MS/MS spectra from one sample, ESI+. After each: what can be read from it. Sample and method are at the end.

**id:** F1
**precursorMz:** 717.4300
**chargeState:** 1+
	489.2819 : 71 <C24H37N6O5+>
	471.2711 : 42 <C23H39N2O8+>
	461.2878 : 46
	439.2916 : 45
	376.1982 : 152
	279.1451 : 488
	261.1345 : 152
	251.1506 : 144 <C12H19N4O2+>
	233.1395 : 37
	229.1548 : 785 <C11H21N2O3+>
	211.1442 : 85 <C11H19N2O2+>
	183.1494 : 179 <C10H19N2O+>
	166.0611 : 999 <C7H8N3O2+>
	138.0661 : 112 <C6H8N3O+>
	110.0717 : 310 <C5H8N3+>
	86.0971 : 57 <C5H12N+>
	70.0658 : 599 <C4H8N+>
//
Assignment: Likely formula C35H56N8O8 ([M+H]+, ion C35H57N8O8+). Observed at 2.8 min.

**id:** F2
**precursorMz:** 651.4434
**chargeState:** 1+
	576.8754 : 37
	423.2946 : 67 <C17H39N6O6+>
	395.3008 : 70 <C20H43O7+>
	328.2239 : 166 <C16H30N3O4+>
	324.2266 : 113
	310.2122 : 147 <C14H26N6O2+•>
	306.2177 : 48 <C17H28N3O2+>
	231.1705 : 70 <C11H23N2O3+>
	229.1551 : 220 <C11H21N2O3+>
	225.1603 : 123 <C12H21N2O2+>
	219.2157 : 143
	215.1388 : 34
	213.1599 : 42 <C11H21N2O2+>
	211.1438 : 538 <C11H19N2O2+>
	197.1282 : 178 <C10H17N2O2+>
	183.1492 : 491 <C10H19N2O+>
	169.1329 : 158
	95.0177 : 41
	86.0970 : 391 <C5H12N+>
	72.0814 : 45 <C4H10N+>
	70.0657 : 999 <C4H8N+>
//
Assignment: Likely formula C33H58N6O7 ([M+H]+, ion C33H59N6O7+). Observed at 2.8 min.

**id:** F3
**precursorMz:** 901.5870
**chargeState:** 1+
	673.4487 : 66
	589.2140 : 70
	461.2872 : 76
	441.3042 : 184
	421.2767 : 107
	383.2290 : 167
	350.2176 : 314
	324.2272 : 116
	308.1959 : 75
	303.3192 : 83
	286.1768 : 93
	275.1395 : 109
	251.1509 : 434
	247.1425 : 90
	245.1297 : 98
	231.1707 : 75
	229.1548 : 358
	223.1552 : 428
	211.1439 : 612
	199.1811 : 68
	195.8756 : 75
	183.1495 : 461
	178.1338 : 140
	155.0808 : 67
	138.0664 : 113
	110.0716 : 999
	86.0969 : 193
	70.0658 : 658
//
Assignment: Low-mass fragments fit 138.0664 C6H8N3O+, 110.0716 C5H8N3+, 86.0969 C5H12N+, 70.0658 C4H8N+. Often a marker: 110.0716 (histidine immonium), 86.0969 (leucine or isoleucine immonium), 70.0658 (proline immonium); isomers are possible. Observed at 2.8 min.

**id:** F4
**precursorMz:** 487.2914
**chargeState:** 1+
	374.2071 : 248
	273.1596 : 351 <C16H21N2O2+>
	257.1284 : 93 <C15H17N2O2+>
	245.1648 : 453 <C15H21N2O+>
	229.1336 : 332 <C14H17N2O+>
	217.1702 : 40 <C14H21N2+>
	215.1391 : 810 <C10H19N2O3+>
	189.1023 : 46 <C11H13N2O+>
	188.1434 : 617 <C13H18N+>
	169.1336 : 50 <C9H17N2O+>
	160.0757 : 35
	155.0815 : 46 <C7H11N2O2+>
	132.0809 : 488 <C9H10N+>
	127.0867 : 45 <C6H11N2O+>
	120.0809 : 36
	105.0702 : 109 <C8H9+>
	98.0968 : 45 <C6H12N+>
	86.0969 : 31
	70.0658 : 999 <C4H8N+>
//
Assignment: Likely formula C26H38N4O5 ([M+H]+, ion C26H39N4O5+). A better scan would help confirm this. Observed at 2.8 min.

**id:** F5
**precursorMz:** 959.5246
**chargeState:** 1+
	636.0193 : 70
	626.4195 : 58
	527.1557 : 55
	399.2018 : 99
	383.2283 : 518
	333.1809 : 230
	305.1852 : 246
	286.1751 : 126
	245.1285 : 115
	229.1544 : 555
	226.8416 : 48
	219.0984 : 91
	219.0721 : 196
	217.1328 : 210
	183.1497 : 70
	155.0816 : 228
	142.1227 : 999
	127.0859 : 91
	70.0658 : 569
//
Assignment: Low-mass fragments fit 155.0816 C7H11N2O2+, 142.1227 C8H16NO+. Observed at 2.8 min.

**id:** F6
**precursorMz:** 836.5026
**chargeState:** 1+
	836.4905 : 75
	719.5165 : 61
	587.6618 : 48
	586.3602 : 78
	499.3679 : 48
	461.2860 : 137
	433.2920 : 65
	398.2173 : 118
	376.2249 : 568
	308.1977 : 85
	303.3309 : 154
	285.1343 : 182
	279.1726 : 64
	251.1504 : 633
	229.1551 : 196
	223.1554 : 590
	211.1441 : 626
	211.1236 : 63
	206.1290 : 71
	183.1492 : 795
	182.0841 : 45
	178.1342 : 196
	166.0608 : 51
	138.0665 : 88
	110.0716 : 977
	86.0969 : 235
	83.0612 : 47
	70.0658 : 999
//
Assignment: Low-mass fragments fit 138.0665 C6H8N3O+, 110.0716 C5H8N3+, 86.0969 C5H12N+, 70.0658 C4H8N+. Often a marker: 110.0716 (histidine immonium), 86.0969 (leucine or isoleucine immonium), 70.0658 (proline immonium); isomers are possible. Observed at 2.8 min.

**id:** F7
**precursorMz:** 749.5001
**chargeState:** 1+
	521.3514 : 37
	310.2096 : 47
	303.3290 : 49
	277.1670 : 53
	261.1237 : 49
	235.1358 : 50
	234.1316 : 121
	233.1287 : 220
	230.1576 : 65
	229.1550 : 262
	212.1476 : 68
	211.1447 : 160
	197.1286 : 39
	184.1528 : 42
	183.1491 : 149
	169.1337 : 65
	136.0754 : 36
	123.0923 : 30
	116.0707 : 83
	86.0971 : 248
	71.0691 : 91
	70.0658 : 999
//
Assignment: Low-mass fragments fit 169.1337 C9H17N2O+, 116.0707 C5H10NO2+, 86.0971 C5H12N+, 70.0658 C4H8N+. Often a marker: 86.0971 (leucine or isoleucine immonium), 70.0658 (proline immonium); isomers are possible. Observed at 2.8 min.

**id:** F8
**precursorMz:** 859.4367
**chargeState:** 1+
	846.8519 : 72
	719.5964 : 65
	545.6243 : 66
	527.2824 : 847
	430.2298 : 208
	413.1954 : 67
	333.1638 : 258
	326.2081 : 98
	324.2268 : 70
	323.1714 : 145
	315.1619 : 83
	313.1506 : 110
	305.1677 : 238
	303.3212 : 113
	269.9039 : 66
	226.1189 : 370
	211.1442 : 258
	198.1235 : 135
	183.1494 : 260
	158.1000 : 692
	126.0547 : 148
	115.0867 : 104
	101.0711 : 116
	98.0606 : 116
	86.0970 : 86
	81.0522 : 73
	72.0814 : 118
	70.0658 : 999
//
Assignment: Low-mass fragments fit 115.0867 C5H11N2O+, 101.0711 C4H9N2O+, 98.0606 C5H8NO+, 86.0970 C5H12N+, 72.0814 C4H10N+, 70.0658 C4H8N+. Often a marker: 70.0658 (proline immonium); isomers are possible. Observed at 2.8 min.

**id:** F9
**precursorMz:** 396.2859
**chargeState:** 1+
	396.2854 : 194 <C21H38N3O4+ (precursor)>
	299.2325 : 47
	237.1960 : 199 <C14H25N2O+>
	140.1434 : 125 <C9H18N+>
	124.1122 : 999 <C8H14N+>
	70.0657 : 42 <C4H8N+>
//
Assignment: Likely formula C21H37N3O4 ([M+H]+, ion C21H38N3O4+). Observed at 2.9 min.

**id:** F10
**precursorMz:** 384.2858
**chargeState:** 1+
	271.2014 : 37
	267.2075 : 62 <C15H27N2O2+>
	239.2121 : 394 <C14H27N2O+>
	230.1587 : 46
	229.1549 : 37
	225.1959 : 203 <C13H25N2O+>
	216.9350 : 163
	155.0816 : 38
	140.1434 : 479 <C9H18N+>
	126.1279 : 999 <C8H16N+>
	72.0815 : 46 <C4H10N+>
	70.0658 : 171 <C4H8N+>
//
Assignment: Likely formula C20H37N3O4 ([M+H]+, ion C20H38N3O4+). Class: Carboxylic acids and derivatives. Observed at 2.9 min.

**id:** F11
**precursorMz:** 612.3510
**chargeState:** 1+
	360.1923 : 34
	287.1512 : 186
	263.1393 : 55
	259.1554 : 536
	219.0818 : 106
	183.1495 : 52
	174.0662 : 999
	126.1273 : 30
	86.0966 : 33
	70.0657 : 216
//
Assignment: Low-mass fragments fit 174.0662 C9H8N3O+, 70.0657 C4H8N+. Often a marker: 70.0657 (proline immonium); isomers are possible. Observed at 2.9 min.

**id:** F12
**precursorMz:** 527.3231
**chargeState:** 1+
	527.3246 : 59 <C29H43N4O5+ (precursor)>
	430.2717 : 50 <C24H36N3O4+ (C5H7NO lost)>
	299.1757 : 74 <C18H23N2O2+>
	271.1805 : 461 <C17H23N2O+>
	229.1549 : 129 <C11H21N2O3+>
	174.1278 : 327 <C12H16N+>
	124.1123 : 999 <C8H14N+>
	70.0658 : 175 <C4H8N+>
//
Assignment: Best ion formula, uncertain: C29H43N4O5+. Observed at 2.9 min.

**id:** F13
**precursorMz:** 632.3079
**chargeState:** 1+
	233.1286 : 260 <C13H17N2O2+>
	136.0758 : 34
	86.0970 : 342 <C5H12N+>
	70.0658 : 999 <C4H8N+>
//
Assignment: Best ion formula, uncertain: C34H42N5O7+. Observed at 2.9 min.

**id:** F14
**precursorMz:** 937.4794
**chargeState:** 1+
	937.4808 : 999 <C48H66N8NaO10+ (precursor)>
	824.3972 : 401 <C42H55N7NaO9+>
	727.3381 : 115
	720.6963 : 35
	699.3093 : 76
	694.2950 : 40
	681.3320 : 93
	602.2535 : 47 <C36H37NNaO6+>
	536.2498 : 72
	527.2632 : 186
	501.3777 : 34
	457.5327 : 44
	405.2117 : 73
	303.3289 : 95
	292.1264 : 129 <C9H18N5O6+>
	195.0741 : 49
	70.0656 : 81 <C4H8N+>
//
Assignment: Likely formula C48H66N8O10 ([M+Na]+, ion C48H66N8NaO10+). Another ion of the same compound would help confirm this. Observed at 2.9 min.

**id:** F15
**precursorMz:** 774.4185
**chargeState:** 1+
	399.2036 : 76
	371.2079 : 35
	367.2359 : 38
	365.2221 : 41
	358.7756 : 37
	339.2426 : 41
	303.3112 : 41
	302.1499 : 66 <C16H20N3O3+>
	268.1659 : 191 <C13H22N3O3+>
	261.1237 : 44 <C14H17N2O3+>
	245.1291 : 307 <C14H17N2O2+>
	240.1707 : 66 <C12H22N3O2+>
	233.1296 : 72 <C13H17N2O2+>
	229.1554 : 78 <C11H21N2O3+>
	217.1339 : 498 <C13H17N2O+>
	216.9145 : 186
	213.1594 : 102
	211.1436 : 39
	185.1648 : 130 <C10H21N2O+>
	183.1496 : 84 <C10H19N2O+>
	155.0816 : 352 <C7H11N2O2+>
	136.0758 : 308 <C8H10NO+>
	127.0868 : 84 <C6H11N2O+>
	120.0810 : 161 <C8H10N+>
	115.0869 : 37
	86.0968 : 239 <C5H12N+>
	72.0814 : 90 <C4H10N+>
	70.0658 : 999 <C4H8N+>
//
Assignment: Likely formula C41H55N7O8 ([M+H]+, ion C41H56N7O8+). Observed at 2.9 min.

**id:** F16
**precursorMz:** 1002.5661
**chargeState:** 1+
	790.4193 : 82 <C45H60NO11+>
	627.3519 : 125
	530.2974 : 63
	408.1917 : 53
	399.2023 : 57 <C20H31O8+>
	383.2290 : 881
	380.1960 : 44 <C18H22N9O+>
	365.2176 : 48 <C17H33O8+>
	358.2128 : 59 <C20H28N3O3+>
	337.2238 : 72
	286.1762 : 304 <C13H24N3O4+>
	261.1236 : 115 <C14H17N2O3+>
	252.1346 : 55 <C12H18N3O3+>
	245.1286 : 216 <C14H17N2O2+>
	233.1284 : 80 <C13H17N2O2+>
	229.1548 : 956 <C11H21N2O3+>
	217.1336 : 354 <C13H17N2O+>
	213.1600 : 159 <C11H21N2O2+>
	211.1441 : 60 <C11H19N2O2+>
	185.1650 : 183 <C10H21N2O+>
	183.1493 : 121 <C10H19N2O+>
	155.0816 : 425 <C7H11N2O2+>
	136.0758 : 336 <C8H10NO+>
	127.0868 : 177 <C6H11N2O+>
	120.0811 : 150 <C8H10N+>
	86.0970 : 176 <C5H12N+>
	72.0814 : 54 <C4H10N+>
	70.0658 : 999 <C4H8N+>
//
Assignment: Likely formula C52H75N9O11 ([M+H]+, ion C52H76N9O11+). Observed at 2.9 min.

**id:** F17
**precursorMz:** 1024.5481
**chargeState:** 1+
	1024.5470 : 999 <C52H75N9NaO11+ (precursor)>
	939.2971 : 25
	911.4655 : 310 <C46H64N8NaO10+>
	867.4625 : 28
	814.4117 : 106
	768.4042 : 77
	649.3381 : 56
	614.3307 : 217
	536.2419 : 108
	536.1638 : 24
	514.5886 : 23
	508.2932 : 24
	439.1973 : 32
	405.2113 : 35
	370.2100 : 40
	303.3389 : 37
	297.0125 : 24
	292.1265 : 70
	217.0798 : 161
	119.8581 : 22
	92.8764 : 22
//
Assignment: Likely formula C52H75N9O11 ([M+Na]+, ion C52H75N9NaO11+). Observed at 2.9 min.

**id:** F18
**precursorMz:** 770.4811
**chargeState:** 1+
	770.4916 : 314 <C40H64N7O8+ (precursor)>
	673.4193 : 71 <C36H57N4O8+ (C4H7N3 lost)>
	673.2975 : 134
	657.3852 : 81
	627.3026 : 97
	560.3408 : 85 <C24H46N7O8+>
	510.2390 : 66
	473.2755 : 999
	473.2053 : 82 <C23H29N4O7+>
	376.2220 : 260
	360.1909 : 79
	303.3262 : 133
	279.1699 : 127 <C13H21N5O2+•>
	245.1287 : 235 <C14H17N2O2+>
	217.1341 : 321 <C13H17N2O+>
	211.1445 : 66 <C11H19N2O2+>
	199.1445 : 143 <C10H19N2O2+>
	197.1284 : 97 <C10H17N2O2+>
	195.1129 : 91 <C10H15N2O2+>
	183.1492 : 72 <C10H19N2O+>
	171.1491 : 153 <C9H19N2O+>
	169.1331 : 103 <C9H17N2O+>
	126.0551 : 122 <C6H8NO2+>
	120.0812 : 427 <C8H10N+>
	110.0714 : 119 <C5H8N3+>
	98.0604 : 112 <C5H8NO+>
	72.0814 : 277 <C4H10N+>
	70.0658 : 956 <C4H8N+>
//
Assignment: Likely formula C40H63N7O8 ([M+H]+, ion C40H64N7O8+). Observed at 2.9 min.
Ranked candidates for C40H63N7O8 [M+H]+: CC(C)CC(NC(=O)C(Cc1ccccc1)NC(=O)C1CCCN1C(=O)C1CCCN1C(=O)C(NC(=O)C(NC(=O)C(N)C(C)C)C(C)C)C(C)C)C(=O)O (in silico) 0.13; CCC(C)C(NC(=O)C(Cc1ccccc1)NC(=O)C1CCCN1C(=O)C1CCCN1C(=O)C(NC(=O)C(NC(=O)C(N)C(C)C)C(C)C)C(C)C)C(=O)O (in silico) 0.03; none of these 0.84

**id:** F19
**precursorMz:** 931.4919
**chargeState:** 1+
	627.3472 : 59
	402.2007 : 50
	399.2025 : 61
	383.2292 : 750
	370.0794 : 41 <C16H12N5O6+>
	337.2239 : 66
	305.1494 : 261
	303.3431 : 93
	287.1385 : 48
	286.1761 : 297 <C13H24N3O4+>
	277.1545 : 240 <C15H21N2O3+>
	270.1448 : 42 <C12H20N3O4+>
	259.1443 : 86 <C15H19N2O2+>
	252.1352 : 87 <C12H18N3O3+>
	245.1288 : 169 <C14H17N2O2+>
	231.1499 : 47 <C14H19N2O+>
	229.1548 : 921 <C11H21N2O3+>
	217.1335 : 221 <C13H17N2O+>
	183.1497 : 88 <C10H19N2O+>
	178.0869 : 72 <C10H12NO2+>
	155.0813 : 427 <C7H11N2O2+>
	140.0703 : 55 <C7H10NO2+>
	136.0755 : 104 <C8H10NO+>
	127.0868 : 145 <C6H11N2O+>
	120.0807 : 45 <C8H10N+>
	114.0916 : 220 <C6H12NO+>
	72.0815 : 161 <C4H10N+>
	70.0658 : 999 <C4H8N+>
//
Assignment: Likely formula C48H66N8O11 ([M+H]+, ion C48H67N8O11+). Class: Carboxylic acids and derivatives. Observed at 2.9 min.

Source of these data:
Source: Staphylococcus
Acquired on: Q Exactive HF
Preparation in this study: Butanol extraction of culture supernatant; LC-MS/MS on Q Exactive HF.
Run details: medium: TSB
Dataset: Staphylococcus epidermidis antimicrobial peptides and heterologous BGC knockout
